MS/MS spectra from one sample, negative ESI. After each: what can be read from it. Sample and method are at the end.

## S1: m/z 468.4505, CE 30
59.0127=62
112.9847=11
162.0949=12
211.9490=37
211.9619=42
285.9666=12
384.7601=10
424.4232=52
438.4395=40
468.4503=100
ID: Composition C30H59O3-; not identified further. The selected precursor is its M+1 isotope peak. The spectrum may be mixed. tR 22.7 min.

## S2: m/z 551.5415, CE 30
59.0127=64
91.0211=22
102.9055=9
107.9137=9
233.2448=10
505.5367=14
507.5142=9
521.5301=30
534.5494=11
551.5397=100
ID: Composition C36H71O3-; not identified further. tR 22.7 min.

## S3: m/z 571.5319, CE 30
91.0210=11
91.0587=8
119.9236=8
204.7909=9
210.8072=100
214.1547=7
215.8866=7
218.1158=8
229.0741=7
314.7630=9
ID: Likely inorganic or metal-containing ion. (p = 0.65) The spectrum may be mixed. tR 22.7 min.

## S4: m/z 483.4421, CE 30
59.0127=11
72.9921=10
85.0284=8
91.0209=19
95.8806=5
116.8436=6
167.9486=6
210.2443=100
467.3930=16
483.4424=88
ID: Best ion formula, uncertain: C30H59O4-. This scan alone may not settle the call. Much of the strong signal is not assigned to this ion. The spectrum may be mixed. tR 22.7 min.

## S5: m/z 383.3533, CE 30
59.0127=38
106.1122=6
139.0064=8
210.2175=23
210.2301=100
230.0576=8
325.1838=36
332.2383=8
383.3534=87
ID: Composition C24H47O3-; not identified further. This scan alone may not settle the call. Much of the strong signal is not assigned to this ion. tR 22.8 min.

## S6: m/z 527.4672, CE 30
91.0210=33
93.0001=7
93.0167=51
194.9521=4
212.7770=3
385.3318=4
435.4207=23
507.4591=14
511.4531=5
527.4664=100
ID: Best ion formula, uncertain: C32H63O5-. This ion alone may not settle the call. tR 22.8 min.

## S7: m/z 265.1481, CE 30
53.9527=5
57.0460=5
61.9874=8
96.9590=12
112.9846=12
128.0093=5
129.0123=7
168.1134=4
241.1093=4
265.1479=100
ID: Composition C12H25O4S-; not identified further. The spectrum may be mixed. tR 22.8 min.

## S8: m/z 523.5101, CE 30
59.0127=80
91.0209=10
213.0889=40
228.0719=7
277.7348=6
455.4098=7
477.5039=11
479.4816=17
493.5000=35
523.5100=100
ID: Best ion formula, uncertain: C34H67O3-. tR 22.8 min.

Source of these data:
Mass spectrometer: Thermo Q Exactive HF-X Orbitrap
Run details: run type: pooled QC; method: reversed phase C30, polarity switching; sample source: Plasma VLDL Fraction; material: Blood (plasma); sec fraction: QC Pool
Title: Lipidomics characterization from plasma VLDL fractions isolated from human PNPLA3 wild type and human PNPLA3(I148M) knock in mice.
